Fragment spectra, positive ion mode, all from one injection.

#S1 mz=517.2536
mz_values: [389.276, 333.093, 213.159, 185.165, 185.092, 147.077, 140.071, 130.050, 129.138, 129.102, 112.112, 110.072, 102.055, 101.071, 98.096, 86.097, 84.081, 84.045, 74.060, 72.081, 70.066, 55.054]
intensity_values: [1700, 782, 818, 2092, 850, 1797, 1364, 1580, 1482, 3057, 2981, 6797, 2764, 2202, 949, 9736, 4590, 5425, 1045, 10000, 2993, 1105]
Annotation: Low-mass fragments fit 112.112 C7H14N+, 110.072 C5H8N3+, 102.055 C4H8NO2+, 86.097 C5H12N+, 84.081 C5H10N+, 84.045 C4H6NO+, 72.081 C4H10N+, 70.066 C4H8N+. Formula: undetermined. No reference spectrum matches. The spectrum may be mixed. Eluted at 5.5 min. Energy setting: 32.

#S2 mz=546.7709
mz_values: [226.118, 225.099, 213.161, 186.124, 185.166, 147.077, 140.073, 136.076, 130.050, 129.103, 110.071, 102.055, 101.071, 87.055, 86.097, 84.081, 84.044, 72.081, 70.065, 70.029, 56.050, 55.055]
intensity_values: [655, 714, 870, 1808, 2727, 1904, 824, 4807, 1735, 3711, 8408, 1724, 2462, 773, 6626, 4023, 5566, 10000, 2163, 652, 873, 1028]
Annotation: Low-mass fragments fit 136.076 C8H10NO+, 110.071 C5H8N3+, 101.071 C4H9N2O+, 86.097 C5H12N+, 84.081 C5H10N+, 84.044 C4H6NO+, 72.081 C4H10N+, 70.065 C4H8N+. Formula: undetermined. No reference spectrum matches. The spectrum may be mixed. Eluted at 5.5 min. Energy setting: 32.

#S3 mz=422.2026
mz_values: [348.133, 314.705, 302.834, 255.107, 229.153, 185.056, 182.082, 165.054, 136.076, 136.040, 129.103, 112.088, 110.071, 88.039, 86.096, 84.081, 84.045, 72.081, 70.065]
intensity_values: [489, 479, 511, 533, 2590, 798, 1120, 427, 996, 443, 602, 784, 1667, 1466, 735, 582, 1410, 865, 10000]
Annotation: Likely multiply charged ion. Another ion of the same compound would help confirm this. Confidence 0.90. Eluted at 5.5 min. Energy setting: 32.

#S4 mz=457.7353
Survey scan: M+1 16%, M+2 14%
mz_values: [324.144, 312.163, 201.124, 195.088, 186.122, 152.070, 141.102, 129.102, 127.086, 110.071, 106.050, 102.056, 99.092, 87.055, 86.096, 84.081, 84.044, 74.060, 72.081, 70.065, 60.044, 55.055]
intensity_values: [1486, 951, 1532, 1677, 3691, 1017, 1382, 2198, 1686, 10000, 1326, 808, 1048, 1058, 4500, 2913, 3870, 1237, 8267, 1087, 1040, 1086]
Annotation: Low-mass fragments fit 110.071 C5H8N3+, 106.050 C3H8NO3+, 86.096 C5H12N+, 84.081 C5H10N+, 84.044 C4H6NO+, 74.060 C3H8NO+, 72.081 C4H10N+, 70.065 C4H8N+. Formula: undetermined. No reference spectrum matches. Eluted at 5.5 min. Energy setting: 32.

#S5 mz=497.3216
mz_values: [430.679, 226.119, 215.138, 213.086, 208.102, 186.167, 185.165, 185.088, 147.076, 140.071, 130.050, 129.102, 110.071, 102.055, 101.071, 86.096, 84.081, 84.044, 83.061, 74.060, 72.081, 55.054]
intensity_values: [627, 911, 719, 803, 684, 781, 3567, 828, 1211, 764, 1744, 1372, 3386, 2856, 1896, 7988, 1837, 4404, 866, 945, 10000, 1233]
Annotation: Low-mass fragments fit 130.050 C5H8NO3+, 110.071 C5H8N3+, 102.055 C4H8NO2+, 101.071 C4H9N2O+, 86.096 C5H12N+, 84.081 C5H10N+, 84.044 C4H6NO+, 72.081 C4H10N+. Formula: undetermined. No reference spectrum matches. The spectrum may be mixed. Eluted at 5.5 min. Energy setting: 32.

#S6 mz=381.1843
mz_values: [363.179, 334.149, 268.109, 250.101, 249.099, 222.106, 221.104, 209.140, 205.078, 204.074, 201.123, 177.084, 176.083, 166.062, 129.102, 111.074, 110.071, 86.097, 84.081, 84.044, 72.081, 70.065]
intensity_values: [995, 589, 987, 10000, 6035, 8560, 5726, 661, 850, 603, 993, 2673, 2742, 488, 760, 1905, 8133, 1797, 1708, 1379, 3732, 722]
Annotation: Low-mass fragments fit 129.102 C6H13N2O+, 110.071 C5H8N3+, 86.097 C5H12N+, 84.081 C5H10N+, 84.044 C4H6NO+, 72.081 C4H10N+, 70.065 C4H8N+. Formula: undetermined. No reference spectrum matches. The spectrum may be mixed. Eluted at 5.6 min. Energy setting: 32.

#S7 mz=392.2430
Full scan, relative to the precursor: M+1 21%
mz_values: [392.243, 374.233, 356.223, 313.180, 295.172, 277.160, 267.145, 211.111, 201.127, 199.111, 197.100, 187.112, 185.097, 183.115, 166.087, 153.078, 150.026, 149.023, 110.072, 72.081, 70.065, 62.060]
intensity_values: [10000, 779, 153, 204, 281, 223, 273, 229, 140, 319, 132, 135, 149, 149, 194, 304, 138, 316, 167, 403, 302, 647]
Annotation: Mass differences fit H2O to 374.233, 2 H2O to 356.223. Best ion formula, uncertain: C22H34NO5+. Confidence 0.90. Eluted at 5.6 min. Energy setting: 32.

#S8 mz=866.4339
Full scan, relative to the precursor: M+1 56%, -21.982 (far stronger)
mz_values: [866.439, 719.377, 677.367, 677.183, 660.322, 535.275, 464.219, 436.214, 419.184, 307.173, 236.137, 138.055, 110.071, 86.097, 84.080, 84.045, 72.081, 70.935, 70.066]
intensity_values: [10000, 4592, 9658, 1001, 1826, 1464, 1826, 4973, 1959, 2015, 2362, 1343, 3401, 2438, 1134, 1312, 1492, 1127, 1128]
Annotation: C35H61N11NaO13+; most likely C35H61N11O13 as [M+Na]+. No structure assigned. Another ion of the same compound would help confirm this. Confidence 0.86. Eluted at 5.6 min. Energy setting: 32.

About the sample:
Organism or sample type: Homo sapiens
Acquired on: Thermo Q Exactive HF-X Orbitrap
Birth outcome: Not-live birth
Clinical group: normal semen quality
Material: seminal plasma
Sample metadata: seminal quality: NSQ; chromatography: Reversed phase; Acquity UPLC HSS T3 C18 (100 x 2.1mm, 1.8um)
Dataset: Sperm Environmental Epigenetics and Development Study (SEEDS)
